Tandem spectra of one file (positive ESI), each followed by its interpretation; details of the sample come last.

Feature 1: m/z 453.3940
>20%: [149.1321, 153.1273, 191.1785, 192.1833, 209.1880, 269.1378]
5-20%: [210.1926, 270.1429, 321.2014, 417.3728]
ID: The ion is C28H53O4+. RT = 203 s

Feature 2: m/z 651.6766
>20%: [312.3263 [C20H42NO+], 313.3285, 326.3417 [C21H44NO+]]
5-20%: [338.3421 [C22H44NO+], 355.2606, 356.2645, 413.2656]
<5%: [270.2811, 327.3448, 649.4372]
ID: Best ion formula, uncertain: C42H87N2O2+. (p = 0.55). RT = 334 s

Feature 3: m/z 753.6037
>20%: [323.2683, 359.2942 [C24H39O2+], 360.2983]
5-20%: [163.1487 [C12H19+], 195.1365, 209.1533 [C13H21O2+], 249.1893, 341.2814, 361.3005, 401.2439]
ID: The ion is C48H81O6+. A better scan would help confirm this. (p = 0.97). RT = 185 s

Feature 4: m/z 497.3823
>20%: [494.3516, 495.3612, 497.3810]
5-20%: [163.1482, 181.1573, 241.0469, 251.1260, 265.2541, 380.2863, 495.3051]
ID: By mass alone: 163.1482 C12H19+. RT = 340 s

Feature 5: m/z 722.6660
>20%: [338.3414 [C22H44NO+], 339.3463]
5-20%: [163.1459, 181.0821, 205.1990, 211.2052 [C14H27O+], 241.2148 [C15H29O2+], 303.3011, 321.3146 [C22H41O+], 355.2667]
ID: Best ion formula, uncertain: C45H88NO5+. (p = 0.53). RT = 347 s

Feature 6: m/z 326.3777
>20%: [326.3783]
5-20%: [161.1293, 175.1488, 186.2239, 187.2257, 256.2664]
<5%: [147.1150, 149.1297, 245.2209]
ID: Best ion formula, uncertain: C22H48N+. RT = 230 s

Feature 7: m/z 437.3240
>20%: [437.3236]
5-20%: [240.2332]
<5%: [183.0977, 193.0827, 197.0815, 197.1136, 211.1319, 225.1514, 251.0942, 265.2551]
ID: Best ion formula, uncertain: C24H46NaO5+. This ion alone may not settle the call. RT = 324 s

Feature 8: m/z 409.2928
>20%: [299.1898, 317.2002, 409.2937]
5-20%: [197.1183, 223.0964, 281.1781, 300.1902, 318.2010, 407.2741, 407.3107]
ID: Best ion formula, uncertain: C22H42NaO5+. This ion alone may not settle the call. Much of the strong signal is not assigned to this ion. RT = 244 s

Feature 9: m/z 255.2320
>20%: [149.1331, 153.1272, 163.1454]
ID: The ion is C16H31O2+. Much of the strong signal is not assigned to this ion. RT = 253 s

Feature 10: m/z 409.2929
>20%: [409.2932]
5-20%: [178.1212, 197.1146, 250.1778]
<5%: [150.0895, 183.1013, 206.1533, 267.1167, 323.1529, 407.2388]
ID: Unassigned. RT = 292 s

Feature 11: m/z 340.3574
>20%: [270.2789 [C17H36NO+ loss of C5H10], 340.3583 [C22H46NO+ (precursor)]]
5-20%: [271.2832, 284.2950 [C18H38NO+ loss of C4H8], 338.3409]
<5%: [149.1319 [C11H17+], 163.1483 [C12H19+], 256.2638 [C16H34NO+ loss of C6H12], 285.2985, 303.3034]
ID: Tentatively amylamine-C17:0, CCCCCCCCCCCCCCCCC(=O)NCCCCC or a related isomer (C22H45NO, [M+H]+). (p = 0.67). RT = 353 s

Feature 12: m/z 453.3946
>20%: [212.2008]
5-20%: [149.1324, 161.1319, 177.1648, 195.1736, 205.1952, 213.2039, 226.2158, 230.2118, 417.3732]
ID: The ion is C28H53O4+. Much of the strong signal is not assigned to this ion. RT = 374 s

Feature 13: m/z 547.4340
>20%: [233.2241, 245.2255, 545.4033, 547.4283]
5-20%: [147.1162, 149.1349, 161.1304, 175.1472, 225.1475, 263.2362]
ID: By mass alone: 147.1162 C11H15+. RT = 413 s

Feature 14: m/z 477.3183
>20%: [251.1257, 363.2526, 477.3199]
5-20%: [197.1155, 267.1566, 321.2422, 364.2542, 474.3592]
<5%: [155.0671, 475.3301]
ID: Candidate ion formulas, none certain: C26H46NaO6+ (69% of fragment height). RT = 313 s

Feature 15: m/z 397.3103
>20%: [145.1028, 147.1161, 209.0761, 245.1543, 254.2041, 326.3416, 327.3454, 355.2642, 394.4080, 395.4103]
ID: Best ion formula, uncertain: C27H41O2+. RT = 424 s

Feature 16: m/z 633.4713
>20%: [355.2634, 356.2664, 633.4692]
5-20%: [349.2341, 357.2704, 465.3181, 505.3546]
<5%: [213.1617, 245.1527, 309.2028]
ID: The ion is C38H65O7+. RT = 416 s

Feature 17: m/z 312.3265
>20%: [270.2794 [C17H36NO+ loss of C3H6], 312.3265 [C20H42NO+ (precursor)]]
5-20%: [271.2828]
ID: Likely formula C20H41NO ([M+H]+, ion C20H42NO+). (p = 0.87). RT = 332 s

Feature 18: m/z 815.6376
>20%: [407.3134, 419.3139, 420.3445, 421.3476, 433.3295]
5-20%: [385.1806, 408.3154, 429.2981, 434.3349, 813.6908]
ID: Likely 3-[(Z)-octadec-9-enoyl]oxyhexanoic acid, CCCCCCCCC=CCCCCCCCC(=O)OC(CCC)CC(=O)O or a close isomer (C24H44O4, [2M+Na]+). This ion alone may not settle the call. (p = 0.72). RT = 339 s

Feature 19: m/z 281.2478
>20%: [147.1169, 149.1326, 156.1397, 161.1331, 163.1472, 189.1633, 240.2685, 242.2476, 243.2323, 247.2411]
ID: The ion is C18H33O2+. Much of the strong signal is not assigned to this ion. RT = 255 s

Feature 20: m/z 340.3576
>20%: [298.3108 [C19H40NO+ loss of C3H6], 299.3137, 340.3576 [C22H46NO+ (precursor)]]
ID: Likely formula C22H45NO ([M+H]+, ion C22H46NO+). Class: Fatty Acyls. (p = 0.98). RT = 373 s.
Candidates for C22H45NO [M+H]+, with the chance of each: N-hexylhexadecanamide, CCCCCCCCCCCCCCCC(=O)NCCCCCC, p=13%; not listed, p=87%

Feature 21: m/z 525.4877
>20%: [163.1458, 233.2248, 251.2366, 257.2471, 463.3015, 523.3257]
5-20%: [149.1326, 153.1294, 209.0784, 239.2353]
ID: The ion is C33H65O4+. RT = 276 s

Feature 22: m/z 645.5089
>20%: [245.1541 [C16H21O2+], 337.2522 [C24H33O+], 355.2640 [C24H35O2+], 397.3104 [C27H41O2+], 398.3139]
5-20%: [213.1645 [C16H21+], 227.1433 [C16H19O+], 319.2422 [C24H31+], 338.2573, 356.2667]
ID: Likely CCCCCCC=CCCCCCCCC(=O)OC1CCC2(C)C(C1)CC(O)C1C2CC(O)C2(C)C(C(C)CCC(=O)O)CCC12 or a close isomer (C40H68O6, [M+H]+). Class: Steroids and steroid derivatives. (p = 0.89). RT = 377 s

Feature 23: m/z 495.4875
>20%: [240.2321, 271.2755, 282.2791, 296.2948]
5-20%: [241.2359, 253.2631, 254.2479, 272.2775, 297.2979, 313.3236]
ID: Candidate ion formulas, none certain: C31H63N2O2+ (61% of fragment height). RT = 405 s

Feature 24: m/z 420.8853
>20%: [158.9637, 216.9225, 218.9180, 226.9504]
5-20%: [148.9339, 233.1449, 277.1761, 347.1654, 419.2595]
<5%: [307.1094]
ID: Reads as inorganic or metal-containing ion. (p = 0.80). RT = 15 s

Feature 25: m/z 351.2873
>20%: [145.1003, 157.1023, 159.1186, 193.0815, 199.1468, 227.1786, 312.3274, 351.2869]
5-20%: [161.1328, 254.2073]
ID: Best ion formula, uncertain: C20H40NaO3+. This ion alone may not settle the call. RT = 327 s

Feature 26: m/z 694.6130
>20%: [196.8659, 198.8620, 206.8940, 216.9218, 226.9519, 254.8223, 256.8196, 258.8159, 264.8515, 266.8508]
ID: Reads as inorganic or metal-containing ion. (p = 0.80). RT = 13 s

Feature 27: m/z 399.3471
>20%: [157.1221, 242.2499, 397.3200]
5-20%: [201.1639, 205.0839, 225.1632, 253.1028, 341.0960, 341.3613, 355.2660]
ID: Likely formula C24H46O4 ([M+H]+, ion C24H47O4+). RT = 394 s

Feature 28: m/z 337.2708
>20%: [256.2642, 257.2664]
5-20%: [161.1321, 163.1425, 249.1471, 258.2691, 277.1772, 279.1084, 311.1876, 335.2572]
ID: Unassigned. RT = 247 s

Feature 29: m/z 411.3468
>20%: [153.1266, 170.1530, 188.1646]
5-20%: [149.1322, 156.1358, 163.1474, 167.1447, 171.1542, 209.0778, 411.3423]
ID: Best ion formula, uncertain: C25H47O4+. Much of the strong signal is not assigned to this ion. RT = 350 s

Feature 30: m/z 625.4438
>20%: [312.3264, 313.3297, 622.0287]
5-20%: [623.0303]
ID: Candidate ion formulas, none certain: C34H61N2O8+ (39% of fragment height). RT = 311 s

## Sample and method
Instrument: maXis
Sample: run type: standard; material: synthetic acyl ester mixture with fatty acid C15:0; method: LC-MS/MS, maXis Q-ToF, positive mode
Dataset: Synthetic mixtures of acyl esters
Accession: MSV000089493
